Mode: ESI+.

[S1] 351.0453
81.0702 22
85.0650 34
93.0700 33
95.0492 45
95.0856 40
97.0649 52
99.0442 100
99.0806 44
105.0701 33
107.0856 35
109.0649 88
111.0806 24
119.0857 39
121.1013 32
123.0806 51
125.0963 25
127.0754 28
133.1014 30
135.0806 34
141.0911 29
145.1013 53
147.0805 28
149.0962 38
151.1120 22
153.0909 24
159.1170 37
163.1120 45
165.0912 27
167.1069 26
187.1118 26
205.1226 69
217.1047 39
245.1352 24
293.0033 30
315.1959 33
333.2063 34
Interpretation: Fragments with one fitting formula: 145.1013 C11H13+, 119.0857 C9H11+, 109.0649 C7H9O+, 99.0806 C6H11O+, 99.0442 C5H7O2+, 97.0649 C6H9O+, 95.0856 C7H11+, 95.0492 C6H7O+. RT = 488 s

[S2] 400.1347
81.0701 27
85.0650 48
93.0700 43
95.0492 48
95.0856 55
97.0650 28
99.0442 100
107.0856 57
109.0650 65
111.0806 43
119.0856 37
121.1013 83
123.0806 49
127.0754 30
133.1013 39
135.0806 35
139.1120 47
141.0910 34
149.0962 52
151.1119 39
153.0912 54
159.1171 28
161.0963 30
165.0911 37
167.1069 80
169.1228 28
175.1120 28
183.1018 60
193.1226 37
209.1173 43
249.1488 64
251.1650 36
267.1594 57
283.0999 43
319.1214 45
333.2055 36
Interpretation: Candidate ion formulas, none certain: C25H19FNO3+ (90% of fragment height); C18H27NO5PS+ (96% of fragment height). Fragments with one fitting formula: 167.1069 C10H15O2+, 153.0912 C9H13O2+, 109.0650 C7H9O+, 107.0856 C8H11+, 99.0442 C5H7O2+, 95.0856 C7H11+, 95.0492 C6H7O+, 85.0650 C5H9O+. RT = 505 s

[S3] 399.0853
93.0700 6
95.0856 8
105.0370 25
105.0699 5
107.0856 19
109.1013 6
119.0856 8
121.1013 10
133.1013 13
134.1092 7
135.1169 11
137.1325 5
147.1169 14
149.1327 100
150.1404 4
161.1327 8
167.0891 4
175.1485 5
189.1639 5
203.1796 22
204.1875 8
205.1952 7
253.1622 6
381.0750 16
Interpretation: Candidate ion formulas, none certain: C16H19N2O8S+ (82% of fragment height). Precursor loses H2O to 381.0750. Fragments with one fitting formula: 161.1327 C12H17+, 149.1327 C11H17+, 147.1169 C11H15+, 135.1169 C10H15+, 119.0856 C9H11+, 109.1013 C8H13+, 107.0856 C8H11+, 95.0856 C7H11+. RT = 498 s

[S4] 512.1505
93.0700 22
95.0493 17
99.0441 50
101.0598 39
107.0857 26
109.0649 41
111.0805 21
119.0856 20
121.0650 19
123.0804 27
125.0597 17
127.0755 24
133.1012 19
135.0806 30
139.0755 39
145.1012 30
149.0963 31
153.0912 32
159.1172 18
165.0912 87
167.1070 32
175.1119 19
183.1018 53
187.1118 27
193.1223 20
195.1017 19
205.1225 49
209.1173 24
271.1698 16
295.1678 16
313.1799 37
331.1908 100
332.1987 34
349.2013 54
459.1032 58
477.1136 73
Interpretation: Precursor loses H2O + NH3 to 477.1136. Fragments with one fitting formula: 167.1070 C10H15O2+, 165.0912 C10H13O2+, 153.0912 C9H13O2+, 145.1012 C11H13+, 139.0755 C8H11O2+, 109.0649 C7H9O+, 101.0598 C5H9O2+, 99.0441 C5H7O2+. RT = 503 s

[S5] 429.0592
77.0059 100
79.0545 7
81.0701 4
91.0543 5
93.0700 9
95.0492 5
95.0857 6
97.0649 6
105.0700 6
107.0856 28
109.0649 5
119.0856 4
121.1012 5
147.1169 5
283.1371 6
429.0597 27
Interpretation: Fragments with one fitting formula: 109.0649 C7H9O+, 107.0856 C8H11+, 105.0700 C8H9+, 97.0649 C6H9O+, 95.0857 C7H11+, 95.0492 C6H7O+, 93.0700 C7H9+, 79.0545 C6H7+. RT = 485 s

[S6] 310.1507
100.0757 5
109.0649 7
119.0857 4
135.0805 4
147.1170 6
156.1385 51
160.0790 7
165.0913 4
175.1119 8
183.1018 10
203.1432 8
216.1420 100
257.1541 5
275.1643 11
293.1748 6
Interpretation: Fragments with one fitting formula: 109.0649 C7H9O+, 100.0757 C5H10NO+. RT = 490 s

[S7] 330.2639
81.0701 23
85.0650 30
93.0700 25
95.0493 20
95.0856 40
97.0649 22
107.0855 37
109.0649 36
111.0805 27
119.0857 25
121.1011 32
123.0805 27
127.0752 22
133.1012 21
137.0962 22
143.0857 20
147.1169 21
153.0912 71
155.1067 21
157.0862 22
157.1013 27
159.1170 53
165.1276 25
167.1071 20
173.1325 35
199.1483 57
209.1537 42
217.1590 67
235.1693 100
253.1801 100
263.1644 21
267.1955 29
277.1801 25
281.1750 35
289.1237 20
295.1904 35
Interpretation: Main product ions: 253.1801 C15H25O3+, 235.1693 C15H23O2+, 217.1590 C15H21O+, 199.1483 C15H19+, 159.1170 C12H15+, 153.0912 C9H13O2+. C18H36NO4+; most likely C18H32O4 as [M+NH4]+. No structure assigned. RT = 488 s

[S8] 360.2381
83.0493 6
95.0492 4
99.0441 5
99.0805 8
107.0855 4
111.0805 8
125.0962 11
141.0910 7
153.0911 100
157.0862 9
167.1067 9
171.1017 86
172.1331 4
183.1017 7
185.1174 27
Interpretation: Fragments: 185.1174 C10H17O3+, 171.1017 C9H15O3+, 153.0911 C9H13O2+. C18H34NO6+; most likely C18H30O6 as [M+NH4]+. No structure assigned. RT = 487 s

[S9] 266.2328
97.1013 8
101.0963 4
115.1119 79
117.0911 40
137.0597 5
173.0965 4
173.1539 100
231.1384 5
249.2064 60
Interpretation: Peaks explained: 249.2064 C13H29O4+, 173.1539 C10H21O2+, 117.0911 C6H13O2+, 115.1119 C7H15O+, 101.0963 C6H13O+, 97.1013 C7H13+. [M+NH4]+ of C13H28O4, probably Tri(propylene glycol) butyl ether, CCCCOCC(C)OCC(C)OCC(C)O. Likely class: Organooxygen compounds. RT = 493 s.
Ranked candidates for C13H28O4 [M+NH4]+: Tri(propylene glycol) butyl ether, CCCCOCC(C)OCC(C)OCC(C)O 0.70; 3-[3-(3-butoxypropoxy)propoxy]propan-1-ol, CCCCOCCCOCCCOCCCO 0.08; none of these 0.22

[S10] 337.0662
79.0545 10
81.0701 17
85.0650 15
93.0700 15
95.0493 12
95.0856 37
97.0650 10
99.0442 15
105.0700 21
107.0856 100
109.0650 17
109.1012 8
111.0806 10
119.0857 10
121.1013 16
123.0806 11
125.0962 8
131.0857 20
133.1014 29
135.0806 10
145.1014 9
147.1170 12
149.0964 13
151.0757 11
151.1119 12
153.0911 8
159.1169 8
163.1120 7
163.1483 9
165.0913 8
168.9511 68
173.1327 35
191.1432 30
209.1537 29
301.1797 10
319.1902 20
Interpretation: Fragments with one fitting formula: 131.0857 C10H11+, 109.0650 C7H9O+, 107.0856 C8H11+, 105.0700 C8H9+, 95.0856 C7H11+, 93.0700 C7H9+, 85.0650 C5H9O+, 81.0701 C6H9+. RT = 505 s

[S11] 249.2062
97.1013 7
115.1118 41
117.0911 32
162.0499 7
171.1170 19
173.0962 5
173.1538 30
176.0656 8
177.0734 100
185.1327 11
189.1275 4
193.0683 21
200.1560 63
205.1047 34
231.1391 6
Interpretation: Fragments: 117.0911 C6H13O2+, 115.1118 C7H15O+. C13H29O4+; most likely C13H28O4 as [M+H]+. No structure assigned. Some main peaks are unassigned, so the spectrum may be mixed. RT = 493 s

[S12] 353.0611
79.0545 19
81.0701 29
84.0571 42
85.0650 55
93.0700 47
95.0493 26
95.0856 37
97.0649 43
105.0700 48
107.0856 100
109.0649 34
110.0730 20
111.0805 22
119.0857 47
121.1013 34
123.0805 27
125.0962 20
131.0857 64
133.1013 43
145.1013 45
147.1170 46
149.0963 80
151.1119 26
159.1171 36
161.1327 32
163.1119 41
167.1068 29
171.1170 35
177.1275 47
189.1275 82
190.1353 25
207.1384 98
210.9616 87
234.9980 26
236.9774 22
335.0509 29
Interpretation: Precursor loses H2O to 335.0509. Fragments with one fitting formula: 147.1170 C11H15+, 145.1013 C11H13+, 131.0857 C10H11+, 119.0857 C9H11+, 107.0856 C8H11+, 105.0700 C8H9+, 93.0700 C7H9+, 85.0650 C5H9O+. RT = 495 s

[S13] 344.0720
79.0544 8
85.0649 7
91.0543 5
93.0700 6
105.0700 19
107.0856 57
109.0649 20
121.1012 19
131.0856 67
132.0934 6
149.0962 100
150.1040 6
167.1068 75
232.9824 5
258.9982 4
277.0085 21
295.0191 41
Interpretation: Candidate ion formulas, none certain: C15H19ClNO4S+ (98% of fragment height). Fragments with one fitting formula: 131.0856 C10H11+, 109.0649 C7H9O+, 107.0856 C8H11+, 105.0700 C8H9+, 93.0700 C7H9+, 91.0543 C7H7+, 85.0649 C5H9O+, 79.0544 C6H7+. RT = 489 s

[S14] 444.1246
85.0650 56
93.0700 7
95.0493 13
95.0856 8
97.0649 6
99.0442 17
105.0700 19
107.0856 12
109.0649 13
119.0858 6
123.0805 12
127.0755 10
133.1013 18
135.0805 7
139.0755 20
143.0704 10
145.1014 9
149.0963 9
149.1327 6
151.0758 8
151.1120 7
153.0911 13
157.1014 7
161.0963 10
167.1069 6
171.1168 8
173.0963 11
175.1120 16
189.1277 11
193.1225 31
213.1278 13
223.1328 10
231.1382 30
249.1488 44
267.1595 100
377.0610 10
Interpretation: Fragments with one fitting formula: 153.0911 C9H13O2+, 139.0755 C8H11O2+, 109.0649 C7H9O+, 107.0856 C8H11+, 105.0700 C8H9+, 99.0442 C5H7O2+, 95.0493 C6H7O+, 85.0650 C5H9O+. RT = 499 s

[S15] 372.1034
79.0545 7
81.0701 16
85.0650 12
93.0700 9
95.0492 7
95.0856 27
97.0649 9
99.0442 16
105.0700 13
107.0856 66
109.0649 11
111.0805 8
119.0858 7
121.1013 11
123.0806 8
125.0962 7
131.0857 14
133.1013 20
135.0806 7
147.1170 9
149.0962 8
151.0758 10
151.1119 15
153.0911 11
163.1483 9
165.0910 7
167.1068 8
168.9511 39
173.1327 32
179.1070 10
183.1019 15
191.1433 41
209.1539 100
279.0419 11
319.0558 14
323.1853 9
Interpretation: Candidate ion formulas, none certain: C10H24NNaO10P+ (90% of fragment height). Fragments with one fitting formula: 151.1119 C10H15O+, 131.0857 C10H11+, 107.0856 C8H11+, 105.0700 C8H9+, 99.0442 C5H7O2+, 95.0856 C7H11+, 85.0650 C5H9O+, 81.0701 C6H9+. RT = 498 s

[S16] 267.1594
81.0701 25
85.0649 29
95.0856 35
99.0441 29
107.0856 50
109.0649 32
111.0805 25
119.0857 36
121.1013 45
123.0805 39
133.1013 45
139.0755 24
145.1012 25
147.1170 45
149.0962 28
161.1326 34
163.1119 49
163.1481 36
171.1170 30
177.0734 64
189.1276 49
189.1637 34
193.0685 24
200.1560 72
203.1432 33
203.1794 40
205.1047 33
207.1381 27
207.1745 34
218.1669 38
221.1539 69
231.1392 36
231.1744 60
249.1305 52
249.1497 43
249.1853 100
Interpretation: Composition C15H23O4+; not identified further. RT = 500 s

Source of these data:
Source given for the study: environmental samples
Instrument: Q Exactive
Study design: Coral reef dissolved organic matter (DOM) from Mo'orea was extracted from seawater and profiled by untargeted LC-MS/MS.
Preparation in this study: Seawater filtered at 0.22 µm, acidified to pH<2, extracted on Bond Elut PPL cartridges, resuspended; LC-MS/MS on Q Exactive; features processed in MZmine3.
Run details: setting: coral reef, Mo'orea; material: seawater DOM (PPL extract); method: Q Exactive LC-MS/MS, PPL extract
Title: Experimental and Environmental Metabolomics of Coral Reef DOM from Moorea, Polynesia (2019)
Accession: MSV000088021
